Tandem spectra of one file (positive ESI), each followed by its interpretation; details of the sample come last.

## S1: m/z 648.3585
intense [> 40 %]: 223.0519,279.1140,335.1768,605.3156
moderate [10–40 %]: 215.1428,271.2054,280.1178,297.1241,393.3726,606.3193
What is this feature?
No confident formula. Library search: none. Retention 544 s.

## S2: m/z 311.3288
intense [> 40 %]: 83.0856 [C6H11+],85.1012 [C6H13+],95.0855 [C7H11+],97.1012 [C7H13+],111.1167 [C8H15+]
moderate [10–40 %]: 81.0700 [C6H9+],109.1012 [C8H13+],121.1011,125.1324 [C9H17+],271.2629
What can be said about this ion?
Best ion formula, uncertain: C21H43O+. Retention 530 s.
Candidates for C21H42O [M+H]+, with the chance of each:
  henicosan-6-one, CCCCCCCCCCCCCCCC(=O)CCCCC 0.08
  6Z-Heneicosen-11-ol, CCCCCC=CCCCC(O)CCCCCCCCCC 0.03
  henicosan-5-one, CCCCCCCCCCCCCCCCC(=O)CCCC 0.03
  other 0.86

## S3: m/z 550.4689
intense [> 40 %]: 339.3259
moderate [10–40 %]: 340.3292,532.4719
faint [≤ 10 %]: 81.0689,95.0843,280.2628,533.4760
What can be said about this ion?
Ion C30H64NO7+, likely [M+NH4]+ of C30H60O7; structure open. Some main peaks are unassigned, so the spectrum may be mixed. Retention 523 s.

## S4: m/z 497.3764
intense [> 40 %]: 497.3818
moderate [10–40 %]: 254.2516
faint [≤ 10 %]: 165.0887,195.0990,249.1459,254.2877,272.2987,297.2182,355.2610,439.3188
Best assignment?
No confident formula. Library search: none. Retention 511 s.

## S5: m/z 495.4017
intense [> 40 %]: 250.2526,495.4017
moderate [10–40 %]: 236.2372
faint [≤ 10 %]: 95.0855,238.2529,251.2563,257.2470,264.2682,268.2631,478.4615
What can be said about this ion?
Low-mass fragments fit 95.0855 C7H11+. No confident formula. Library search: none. Retention 548 s.

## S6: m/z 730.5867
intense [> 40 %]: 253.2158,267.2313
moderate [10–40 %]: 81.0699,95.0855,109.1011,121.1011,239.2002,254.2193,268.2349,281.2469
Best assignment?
Low-mass fragments fit 109.1011 C8H13+, 95.0855 C7H11+, 81.0699 C6H9+. No confident formula. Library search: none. Retention 556 s.

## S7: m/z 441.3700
intense [> 40 %]: 81.0700 [C6H9+],85.0285 [C4H5O2+],95.0855 [C7H11+],107.0855 [C8H11+],109.1012 [C8H13+],121.1012,123.1168,135.1168,149.0962 [C10H13O+]
moderate [10–40 %]: 119.0855 [C9H11+]
What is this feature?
Best ion formula, uncertain: C30H49O2+. This scan alone may not settle the call. Retention 511 s.
Candidates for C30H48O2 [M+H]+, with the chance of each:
  allobetulone, CC1(C)CCC23CCC4(C)C(CCC5C6(C)CCC(=O)C(C)(C)C6CCC54C)C2C1OC3 0.06
  Canophyllal, CC1C(=O)CCC2C1(C)CCC1C2(C)CCC2(C)C3CC(C)(C)CCC3(C=O)CCC12C 0.04
  other 0.90

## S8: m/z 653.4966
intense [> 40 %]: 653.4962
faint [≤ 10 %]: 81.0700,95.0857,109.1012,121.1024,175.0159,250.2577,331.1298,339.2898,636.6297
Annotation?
Best ion formula, uncertain: C38H69O8+. Retention 564 s.

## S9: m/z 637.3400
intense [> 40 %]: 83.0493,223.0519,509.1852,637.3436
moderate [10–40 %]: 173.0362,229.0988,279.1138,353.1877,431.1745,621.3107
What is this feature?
Low-mass fragments fit 83.0493 C5H7O+. Candidate ion formulas, none certain: C34H55O7P2+ 0.25. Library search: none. Retention 527 s.

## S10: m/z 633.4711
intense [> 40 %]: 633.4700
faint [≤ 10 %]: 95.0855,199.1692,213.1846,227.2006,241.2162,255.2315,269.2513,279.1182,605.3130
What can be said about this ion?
Candidate ion formulas, none certain: C38H65O7+ 0.68. Top candidate: [M+H]+ of C38H64O7. If C38H65O7+: fragment formulas: 255.2315 C16H31O2+, 241.2162 C15H29O2+, 227.2006 C14H27O2+, 213.1846 C13H25O2+, 199.1692 C12H23O2+, 95.0855 C7H11+. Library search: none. Retention 550 s.

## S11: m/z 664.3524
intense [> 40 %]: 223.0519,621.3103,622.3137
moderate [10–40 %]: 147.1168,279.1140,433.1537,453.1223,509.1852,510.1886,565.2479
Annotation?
Low-mass fragments fit 147.1168 C11H15+. No confident formula. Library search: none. Retention 500 s.

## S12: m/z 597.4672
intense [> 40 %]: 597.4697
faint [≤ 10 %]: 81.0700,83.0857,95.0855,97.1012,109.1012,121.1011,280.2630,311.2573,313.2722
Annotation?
Low-mass fragments fit 109.1012 C8H13+, 97.1012 C7H13+, 95.0855 C7H11+, 83.0857 C6H11+, 81.0700 C6H9+. No confident formula. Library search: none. Retention 555 s.

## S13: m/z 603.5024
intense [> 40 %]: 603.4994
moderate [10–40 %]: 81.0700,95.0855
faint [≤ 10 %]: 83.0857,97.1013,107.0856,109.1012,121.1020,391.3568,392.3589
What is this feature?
Low-mass fragments fit 109.1012 C8H13+, 107.0856 C8H11+, 97.1013 C7H13+, 95.0855 C7H11+, 83.0857 C6H11+, 81.0700 C6H9+. No confident formula. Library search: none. Retention 529 s.

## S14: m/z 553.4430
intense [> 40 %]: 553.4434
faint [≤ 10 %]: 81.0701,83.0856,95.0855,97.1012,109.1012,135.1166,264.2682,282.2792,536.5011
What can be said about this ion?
Low-mass fragments fit 109.1012 C8H13+, 97.1012 C7H13+, 95.0855 C7H11+, 83.0856 C6H11+, 81.0701 C6H9+. No confident formula. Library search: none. Retention 557 s.

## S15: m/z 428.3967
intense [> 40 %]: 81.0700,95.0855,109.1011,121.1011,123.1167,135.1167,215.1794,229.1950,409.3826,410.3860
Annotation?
Neutral losses: H2O to 410.3860. Low-mass fragments fit 109.1011 C8H13+, 95.0855 C7H11+, 81.0700 C6H9+. No confident formula. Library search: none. Retention 560 s.

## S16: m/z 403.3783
intense [> 40 %]: 89.0598
moderate [10–40 %]: 85.1013 [C6H13+],133.0859,151.0965 [C6H15O4+],194.0964
faint [≤ 10 %]: 90.0632,107.0703 [C4H11O3+]
Which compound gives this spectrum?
Tentatively 2-[2-(2-octadecoxyethoxy)ethoxy]ethanol, CCCCCCCCCCCCCCCCCCOCCOCCOCCO or a related isomer (C24H50O4, [M+H]+). Retention 518 s.
Candidates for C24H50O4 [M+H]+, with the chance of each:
  2-[2-(2-octadecoxyethoxy)ethoxy]ethanol, CCCCCCCCCCCCCCCCCCOCCOCCOCCO 0.58
  CC(C)CCCCCCCCCCCCCCCOCCOCCOCCO (in silico) 0.04
  other 0.38

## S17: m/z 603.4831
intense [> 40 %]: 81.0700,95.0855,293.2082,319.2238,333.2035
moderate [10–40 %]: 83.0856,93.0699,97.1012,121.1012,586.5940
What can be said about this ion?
Low-mass fragments fit 97.1012 C7H13+, 95.0855 C7H11+, 93.0699 C7H9+, 83.0856 C6H11+, 81.0700 C6H9+. No confident formula. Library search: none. Retention 535 s.

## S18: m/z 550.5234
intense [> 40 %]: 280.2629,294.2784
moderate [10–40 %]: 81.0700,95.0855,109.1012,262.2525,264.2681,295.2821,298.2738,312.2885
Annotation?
Low-mass fragments fit 109.1012 C8H13+, 95.0855 C7H11+, 81.0700 C6H9+. No confident formula. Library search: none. Retention 551 s.

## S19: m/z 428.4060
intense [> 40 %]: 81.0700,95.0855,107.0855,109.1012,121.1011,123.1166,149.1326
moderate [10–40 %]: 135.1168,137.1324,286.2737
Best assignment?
Low-mass fragments fit 149.1326 C11H17+, 137.1324 C10H17+, 109.1012 C8H13+, 107.0855 C8H11+, 95.0855 C7H11+, 81.0700 C6H9+. No confident formula. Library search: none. Retention 520 s.

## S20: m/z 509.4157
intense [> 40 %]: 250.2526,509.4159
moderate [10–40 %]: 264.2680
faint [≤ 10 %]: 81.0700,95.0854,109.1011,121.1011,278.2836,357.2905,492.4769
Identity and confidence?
Low-mass fragments fit 109.1011 C8H13+, 95.0854 C7H11+, 81.0700 C6H9+. No confident formula. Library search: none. Retention 558 s.

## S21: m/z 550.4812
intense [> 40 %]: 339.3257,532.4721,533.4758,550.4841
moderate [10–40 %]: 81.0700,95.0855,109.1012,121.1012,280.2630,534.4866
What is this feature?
Neutral losses: H2O to 532.4721. Low-mass fragments fit 109.1012 C8H13+, 95.0855 C7H11+, 81.0700 C6H9+. No confident formula. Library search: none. Retention 526 s.

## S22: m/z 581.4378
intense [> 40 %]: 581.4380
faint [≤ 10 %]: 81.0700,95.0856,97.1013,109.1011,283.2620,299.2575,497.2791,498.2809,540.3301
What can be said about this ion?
Low-mass fragments fit 109.1011 C8H13+, 97.1013 C7H13+, 95.0856 C7H11+, 81.0700 C6H9+. Candidate ion formulas, none certain: C34H61O7+ 0.09. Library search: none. Retention 525 s.

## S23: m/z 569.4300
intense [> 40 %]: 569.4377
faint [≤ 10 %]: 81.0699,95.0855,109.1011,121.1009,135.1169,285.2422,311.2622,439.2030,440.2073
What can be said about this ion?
Low-mass fragments fit 109.1011 C8H13+, 95.0855 C7H11+, 81.0699 C6H9+. Candidate ion formulas, none certain: C35H57N2O4+ 0.13. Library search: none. Retention 530 s.

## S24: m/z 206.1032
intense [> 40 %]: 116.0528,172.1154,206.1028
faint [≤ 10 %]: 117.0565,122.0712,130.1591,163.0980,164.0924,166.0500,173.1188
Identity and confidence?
Neutral losses: H2S to 172.1154. Candidate ion formulas, none certain: C9H20NS2+ 0.55. Top candidate: [M+H]+ of C9H19NS2. If C9H20NS2+: peaks explained: 172.1154 C9H18NS+, 130.1591 C8H20N+, 116.0528 C5H10NS+. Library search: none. Retention 496 s.

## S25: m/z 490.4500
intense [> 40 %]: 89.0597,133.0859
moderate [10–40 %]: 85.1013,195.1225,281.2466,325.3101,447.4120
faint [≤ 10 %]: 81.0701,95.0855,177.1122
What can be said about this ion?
Low-mass fragments fit 95.0855 C7H11+, 89.0597 C4H9O2+, 85.1013 C6H13+, 81.0701 C6H9+. No confident formula. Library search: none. Retention 517 s.

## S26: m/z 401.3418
intense [> 40 %]: 401.3416 [C27H45O2+ (precursor)]
moderate [10–40 %]: 81.0700 [C6H9+],95.0855 [C7H11+],383.3307 [C27H43O+]
faint [≤ 10 %]: 109.1011 [C8H13+],159.1169 [C12H15+],175.1117 [C12H15O+],311.2937 [C20H39O2+],365.3202 [C27H41+],382.4044
Identity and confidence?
[M+H]+ of C27H44O2; probably 7-Oxocholesterol, CC(C)CCCC(C)C1CCC2C3C(=O)C=C4CC(O)CCC4(C)C3CCC12C or a near isomer. Retention 496 s.
Candidates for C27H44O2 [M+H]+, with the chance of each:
  7-Oxocholesterol, CC(C)CCCC(C)C1CCC2C3C(=O)C=C4CC(O)CCC4(C)C3CCC12C 0.44
  CC(C)CCCC(C)C1CCC2C3C(=O)C4OC45CCCCC5(C)C3CCC12C 0.06
  7-Dehydrocholesterol 5,6-oxide, CC(C)CCCC(C)C1CCC2C3=CC4OC45CC(O)CCC5(C)C3CCC21C 0.04
  other 0.46

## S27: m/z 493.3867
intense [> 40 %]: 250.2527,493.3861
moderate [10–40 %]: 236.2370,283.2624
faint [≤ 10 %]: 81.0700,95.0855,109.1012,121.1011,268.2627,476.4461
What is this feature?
Low-mass fragments fit 109.1012 C8H13+, 95.0855 C7H11+, 81.0700 C6H9+. No confident formula. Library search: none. Retention 526 s.

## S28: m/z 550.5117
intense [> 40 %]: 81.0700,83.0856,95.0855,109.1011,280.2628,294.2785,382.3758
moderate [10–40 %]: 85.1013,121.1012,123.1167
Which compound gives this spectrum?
Low-mass fragments fit 109.1011 C8H13+, 95.0855 C7H11+, 85.1013 C6H13+, 83.0856 C6H11+, 81.0700 C6H9+. No confident formula. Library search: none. Retention 556 s.

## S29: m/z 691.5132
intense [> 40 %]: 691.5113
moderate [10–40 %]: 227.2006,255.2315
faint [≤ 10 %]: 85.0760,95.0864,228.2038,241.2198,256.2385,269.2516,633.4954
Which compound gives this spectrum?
Low-mass fragments fit 95.0864 C7H11+, 85.0760 C4H9N2+. No confident formula. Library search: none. Retention 559 s.

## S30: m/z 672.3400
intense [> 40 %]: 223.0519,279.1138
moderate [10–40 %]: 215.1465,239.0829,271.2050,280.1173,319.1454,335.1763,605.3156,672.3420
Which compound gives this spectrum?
No confident formula. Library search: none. Retention 544 s.

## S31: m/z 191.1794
intense [> 40 %]: 149.0821
moderate [10–40 %]: 95.0855 [C7H11+],107.0854 [C8H11+],109.1011 [C8H13+],121.1011,135.1167,150.0857,191.1793 [C14H23+ (precursor)]
faint [≤ 10 %]: 110.0714,151.0978
Identity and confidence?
The ion is C14H23+. Retention 560 s.

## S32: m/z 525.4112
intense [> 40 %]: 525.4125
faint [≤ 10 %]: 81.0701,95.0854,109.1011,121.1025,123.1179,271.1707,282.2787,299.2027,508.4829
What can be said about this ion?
Low-mass fragments fit 109.1011 C8H13+, 95.0854 C7H11+, 81.0701 C6H9+. No confident formula. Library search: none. Retention 531 s.

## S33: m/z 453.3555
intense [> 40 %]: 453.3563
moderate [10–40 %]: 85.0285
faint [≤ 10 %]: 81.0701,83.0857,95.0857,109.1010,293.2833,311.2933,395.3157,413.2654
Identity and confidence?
Low-mass fragments fit 109.1010 C8H13+, 95.0857 C7H11+, 85.0285 C4H5O2+, 83.0857 C6H11+, 81.0701 C6H9+. Candidate ion formulas, none certain: C27H49O5+ 0.43. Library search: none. Retention 512 s.

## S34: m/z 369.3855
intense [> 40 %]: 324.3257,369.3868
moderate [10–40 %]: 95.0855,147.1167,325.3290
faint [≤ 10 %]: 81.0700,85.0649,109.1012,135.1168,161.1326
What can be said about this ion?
Low-mass fragments fit 161.1326 C12H17+, 147.1167 C11H15+, 109.1012 C8H13+, 95.0855 C7H11+, 85.0649 C5H9O+, 81.0700 C6H9+. No confident formula. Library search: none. Retention 535 s.

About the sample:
Listed for the study as a whole: Homo sapiens, Propionibacterium acnes
Acquired on: Q Exactive
Preparation in this study: Hair follicle extracts analysed by LC-MS/MS on a Q Exactive (untargeted); targeted detection on a triple quadrupole.
Study: hair follicles propimycin detection
Keywords: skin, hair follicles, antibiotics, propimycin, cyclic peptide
